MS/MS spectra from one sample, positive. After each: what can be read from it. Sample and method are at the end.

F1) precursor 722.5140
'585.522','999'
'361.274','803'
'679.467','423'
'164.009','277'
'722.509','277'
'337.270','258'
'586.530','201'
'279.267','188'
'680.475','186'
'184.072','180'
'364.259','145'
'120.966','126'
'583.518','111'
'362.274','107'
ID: Likely formula C39H74NO7P ([M+Na]+, ion C39H74NNaO7P+). Class: Glycerophospholipids. Estimated probability 0.85. Retention time: 10.1 min.
Peak formulas, by exact mass: 164.009: C2H8NNaO4P+; 337.270: C19H38NaO3+; 361.274: C23H37O3+; 585.522: C37H70NaO3+; 679.467: C37H69NaO7P+; 722.509: C39H74NNaO7P+ precursor

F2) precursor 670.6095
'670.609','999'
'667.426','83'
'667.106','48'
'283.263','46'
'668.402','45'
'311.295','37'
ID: The ion is C42H81NNaO3+. This ion alone may not settle the call. Retention time: 11.7 min.

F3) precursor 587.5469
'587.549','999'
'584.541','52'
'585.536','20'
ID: The ion is C36H72N2NaO2+. This ion alone may not settle the call. Retention time: 13.0 min.

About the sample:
Acquired on: maXis
Study design: Grain, plant, animal-feed and complex food samples from the Global FoodOmics project were profiled by untargeted LC-MS/MS. The design is a survey of many different foods with no intervention.
Run type: blank
Method: C18 RP-UHPLC, positive mode LC-MS/MS, Bruker maXis Impact
Project: GFOP - Food - Plate22 grain complex
Repository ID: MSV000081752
